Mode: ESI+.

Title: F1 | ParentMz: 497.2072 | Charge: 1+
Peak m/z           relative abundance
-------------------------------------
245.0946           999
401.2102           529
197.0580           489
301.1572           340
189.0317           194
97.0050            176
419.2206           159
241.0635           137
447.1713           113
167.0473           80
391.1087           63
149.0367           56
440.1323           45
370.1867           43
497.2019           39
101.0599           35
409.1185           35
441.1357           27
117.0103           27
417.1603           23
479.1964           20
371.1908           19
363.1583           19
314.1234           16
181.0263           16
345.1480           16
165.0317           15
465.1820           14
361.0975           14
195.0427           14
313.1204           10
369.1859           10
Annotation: Tentative composition C21H39O9P2+. Confidence 0.51. Retention time: 4.3 min.
Assigned peaks: 97.0050 = CH6O3P+ | 149.0367 = C5H10O3P+ | 167.0473 = C5H12O4P+ | 189.0317 = C7H10O4P+ | 197.0580 = C6H14O5P+ | 241.0635 = C11H14O4P+ | 245.0946 = C11H18O4P+ | 301.1572 = C15H26O4P+ | 401.2102 = C20H34O6P+ | 447.1713 = C20H33O7P2+ | 497.2019 = C21H39O9P2+ precursor

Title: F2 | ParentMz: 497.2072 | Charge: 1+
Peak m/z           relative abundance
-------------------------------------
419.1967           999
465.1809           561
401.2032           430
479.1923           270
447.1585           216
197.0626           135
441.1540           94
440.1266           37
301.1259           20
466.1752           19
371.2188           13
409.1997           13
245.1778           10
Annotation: Tentative composition C25H30ClN6O3+. This scan alone may not settle the call. Retention time: 4.4 min.

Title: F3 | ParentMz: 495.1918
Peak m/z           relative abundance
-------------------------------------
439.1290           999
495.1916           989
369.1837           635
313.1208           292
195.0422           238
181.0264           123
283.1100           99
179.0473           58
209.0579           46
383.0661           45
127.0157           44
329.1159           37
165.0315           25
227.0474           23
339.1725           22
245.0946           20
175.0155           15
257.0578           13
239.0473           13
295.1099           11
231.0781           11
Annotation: Mass differences fit C4H8 to 439.1290. Formula candidates: C21H37O9P2+ 0.83. If right, neutral C21H36O9P2, [M+H]+. Assuming C21H37O9P2+: peaks explained: 439.1290 C17H29O9P2+, 383.0661 C13H21O9P2+, 369.1837 C19H30O5P+, 313.1208 C15H22O5P+, 283.1100 C14H20O4P+, 209.0579 C7H14O5P+, 195.0422 C6H12O5P+, 181.0264 C5H10O5P+, 179.0473 C6H12O4P+, 127.0157 C2H8O4P+. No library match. Retention time: 4.4 min.

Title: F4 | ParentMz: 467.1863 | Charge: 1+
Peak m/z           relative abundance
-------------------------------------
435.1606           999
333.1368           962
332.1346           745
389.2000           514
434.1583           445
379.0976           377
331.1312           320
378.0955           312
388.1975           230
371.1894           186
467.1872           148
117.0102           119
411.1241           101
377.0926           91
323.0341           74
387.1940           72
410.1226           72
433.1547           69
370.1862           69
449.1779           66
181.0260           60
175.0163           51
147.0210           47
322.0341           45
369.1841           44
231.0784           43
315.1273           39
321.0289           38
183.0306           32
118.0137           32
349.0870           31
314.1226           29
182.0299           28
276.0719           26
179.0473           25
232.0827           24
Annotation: Mass differences fit CH4O to 435.1606, C4H8 to 411.1241. No confident formula. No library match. Retention time: 4.4 min.

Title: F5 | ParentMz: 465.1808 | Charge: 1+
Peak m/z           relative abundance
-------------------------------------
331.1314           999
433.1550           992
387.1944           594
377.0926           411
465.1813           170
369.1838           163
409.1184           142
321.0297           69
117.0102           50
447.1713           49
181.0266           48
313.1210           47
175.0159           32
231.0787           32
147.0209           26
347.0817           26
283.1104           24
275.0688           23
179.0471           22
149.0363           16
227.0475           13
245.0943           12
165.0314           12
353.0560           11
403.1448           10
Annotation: Mass differences fit CH4O to 433.1550, C4H8 to 409.1184. Formula candidates: C20H35O8P2+ 0.81. If right, neutral C20H34O8P2, [M+H]+. Assuming C20H35O8P2+: main product ions: 447.1713 C20H33O7P2+, 433.1550 C19H31O7P2+, 409.1184 C16H27O8P2+, 377.0926 C15H23O7P2+, 369.1838 C19H30O5P+, 321.0297 C11H15O7P2+, 313.1210 C15H22O5P+, 181.0266 C5H10O5P+. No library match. Retention time: 4.4 min.

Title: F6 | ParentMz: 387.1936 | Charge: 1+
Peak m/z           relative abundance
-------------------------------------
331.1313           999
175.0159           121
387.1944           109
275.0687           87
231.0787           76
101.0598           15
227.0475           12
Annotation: Mass differences fit C4H8 to 331.1313. Formula candidates: C19H32O6P+ 0.60; C24H28NaO3+ 0.09. Assuming C19H32O6P+: assigned ions: 331.1313 C15H24O6P+, 275.0687 C11H16O6P+, 231.0787 C10H16O4P+, 175.0159 C6H8O4P+. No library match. Retention time: 4.4 min.

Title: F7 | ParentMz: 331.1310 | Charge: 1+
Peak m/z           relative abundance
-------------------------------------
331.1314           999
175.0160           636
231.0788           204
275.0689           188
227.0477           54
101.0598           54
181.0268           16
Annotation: Tentative composition C15H24O6P+. Confidence 0.50. Retention time: 4.5 min.
Assigned peaks: 101.0598 = C5H9O2+ | 175.0160 = C6H8O4P+ | 227.0477 = C10H12O4P+ | 231.0788 = C10H16O4P+ | 275.0689 = C11H16O6P+ | 331.1314 = C15H24O6P+ precursor
Candidates for C15H23O6P [M+H]+, with the chance of each: CCCCOP(=O)(OCC1(CO)COC1)Oc1ccccc1 (in silico): 0.15 | none of these: 0.85

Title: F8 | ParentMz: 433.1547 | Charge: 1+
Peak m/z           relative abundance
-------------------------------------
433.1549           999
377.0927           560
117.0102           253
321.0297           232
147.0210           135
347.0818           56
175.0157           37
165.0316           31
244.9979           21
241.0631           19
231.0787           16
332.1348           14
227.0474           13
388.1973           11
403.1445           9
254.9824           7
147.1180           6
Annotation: Tentative composition C19H31O7P2+. Confidence 0.54. Retention time: 4.5 min.
Assigned peaks: 147.0210 = C5H8O3P+ | 165.0316 = C5H10O4P+ | 175.0157 = C6H8O4P+ | 321.0297 = C11H15O7P2+ | 347.0818 = C14H21O6P2+ | 377.0927 = C15H23O7P2+ | 433.1549 = C19H31O7P2+ precursor
Candidates for C19H30O7P2 [M+H]+, with the chance of each: CC(C)(C)c1ccc(OP2(=O)OCC3(COP(=O)(O)C3)CO2)c(C(C)(C)C)c1 (in silico): 0.16 | none of these: 0.84

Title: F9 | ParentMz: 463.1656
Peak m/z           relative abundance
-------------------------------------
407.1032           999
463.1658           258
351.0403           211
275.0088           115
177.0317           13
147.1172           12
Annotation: Mass differences fit C4H8 to 407.1032. Formula candidates: C29H23N2O4+ 0.53. If right, neutral C29H22N2O4, [M+H]+. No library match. Retention time: 4.5 min.

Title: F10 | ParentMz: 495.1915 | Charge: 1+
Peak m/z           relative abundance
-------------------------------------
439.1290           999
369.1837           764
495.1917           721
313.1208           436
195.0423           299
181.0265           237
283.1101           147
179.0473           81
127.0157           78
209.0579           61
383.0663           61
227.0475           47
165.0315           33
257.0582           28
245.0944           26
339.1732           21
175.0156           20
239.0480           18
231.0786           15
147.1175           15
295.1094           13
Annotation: Mass differences fit C4H8 to 439.1290. Formula candidates: C21H37O9P2+ 0.84. If right, neutral C21H36O9P2, [M+H]+. Assuming C21H37O9P2+: peaks explained: 439.1290 C17H29O9P2+, 383.0663 C13H21O9P2+, 369.1837 C19H30O5P+, 313.1208 C15H22O5P+, 283.1101 C14H20O4P+, 227.0475 C10H12O4P+, 209.0579 C7H14O5P+, 195.0423 C6H12O5P+, 181.0265 C5H10O5P+, 179.0473 C6H12O4P+, 127.0157 C2H8O4P+. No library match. Retention time: 4.5 min.

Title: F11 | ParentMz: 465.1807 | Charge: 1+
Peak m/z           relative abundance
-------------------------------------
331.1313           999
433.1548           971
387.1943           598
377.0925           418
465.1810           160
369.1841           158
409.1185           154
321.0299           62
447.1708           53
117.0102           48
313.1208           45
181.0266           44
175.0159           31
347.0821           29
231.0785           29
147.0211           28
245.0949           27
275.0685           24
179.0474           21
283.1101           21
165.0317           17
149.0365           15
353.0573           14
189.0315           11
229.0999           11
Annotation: Mass differences fit CH4O to 433.1548, C4H8 to 409.1185. Formula candidates: C20H35O8P2+ 0.81. If right, neutral C20H34O8P2, [M+H]+. Assuming C20H35O8P2+: peaks explained: 447.1708 C20H33O7P2+, 433.1548 C19H31O7P2+, 409.1185 C16H27O8P2+, 377.0925 C15H23O7P2+, 369.1841 C19H30O5P+, 321.0299 C11H15O7P2+, 313.1208 C15H22O5P+, 181.0266 C5H10O5P+. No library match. Retention time: 4.5 min.

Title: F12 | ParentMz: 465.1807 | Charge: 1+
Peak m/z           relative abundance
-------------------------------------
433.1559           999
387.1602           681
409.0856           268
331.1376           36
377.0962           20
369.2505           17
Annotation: Mass differences fit CH4O to 433.1559. Formula candidates: C21H29N4O6S+ 0.14. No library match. Retention time: 4.5 min.

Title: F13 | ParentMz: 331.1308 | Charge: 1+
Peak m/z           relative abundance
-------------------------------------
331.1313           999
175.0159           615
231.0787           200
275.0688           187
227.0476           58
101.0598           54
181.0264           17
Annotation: Tentative composition C15H24O6P+. Confidence 0.50. Retention time: 4.6 min.
Assigned peaks: 101.0598 = C5H9O2+ | 175.0159 = C6H8O4P+ | 227.0476 = C10H12O4P+ | 231.0787 = C10H16O4P+ | 275.0688 = C11H16O6P+ | 331.1313 = C15H24O6P+ precursor
Candidates for C15H23O6P [M+H]+, with the chance of each: CCCCOP(=O)(OCC1(CO)COC1)Oc1ccccc1 (in silico): 0.15 | none of these: 0.85

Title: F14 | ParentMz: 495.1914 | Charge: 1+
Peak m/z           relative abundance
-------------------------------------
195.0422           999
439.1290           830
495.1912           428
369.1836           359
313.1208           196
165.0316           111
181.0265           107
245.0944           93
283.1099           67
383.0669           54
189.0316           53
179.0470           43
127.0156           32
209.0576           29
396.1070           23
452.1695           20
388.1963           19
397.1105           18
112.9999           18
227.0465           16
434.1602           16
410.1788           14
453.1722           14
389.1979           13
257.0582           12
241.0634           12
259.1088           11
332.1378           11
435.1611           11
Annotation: Mass differences fit C4H8 to 439.1290. Formula candidates: C21H37O9P2+ 0.78. If right, neutral C21H36O9P2, [M+H]+. Assuming C21H37O9P2+: fragment formulas: 439.1290 C17H29O9P2+, 383.0669 C13H21O9P2+, 369.1836 C19H30O5P+, 313.1208 C15H22O5P+, 283.1099 C14H20O4P+, 245.0944 C11H18O4P+, 195.0422 C6H12O5P+, 189.0316 C7H10O4P+, 181.0265 C5H10O5P+, 179.0470 C6H12O4P+, 165.0316 C5H10O4P+. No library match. Retention time: 4.7 min.

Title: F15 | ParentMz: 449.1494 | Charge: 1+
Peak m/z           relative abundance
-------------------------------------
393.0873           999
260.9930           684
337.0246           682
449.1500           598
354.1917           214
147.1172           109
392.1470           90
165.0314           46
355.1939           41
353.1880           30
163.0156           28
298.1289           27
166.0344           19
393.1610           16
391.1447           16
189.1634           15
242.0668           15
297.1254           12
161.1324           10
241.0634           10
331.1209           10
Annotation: Mass differences fit C4H8 to 393.0873. Fragments with one fitting formula: 147.1172 C11H15+. No confident formula. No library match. Retention time: 4.7 min.

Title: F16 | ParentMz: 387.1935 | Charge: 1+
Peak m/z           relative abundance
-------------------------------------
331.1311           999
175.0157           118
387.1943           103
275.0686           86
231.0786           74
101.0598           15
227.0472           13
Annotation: Mass differences fit C4H8 to 331.1311. Formula candidates: C19H32O6P+ 0.60; C24H28NaO3+ 0.09. Assuming C19H32O6P+: main product ions: 331.1311 C15H24O6P+, 275.0686 C11H16O6P+, 231.0786 C10H16O4P+, 175.0157 C6H8O4P+. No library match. Retention time: 4.7 min.

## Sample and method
Instrument: LTQ Velos ETD
Method: lipidomics LC-MS/MS positive mode
Run type: pooled QC
Dataset: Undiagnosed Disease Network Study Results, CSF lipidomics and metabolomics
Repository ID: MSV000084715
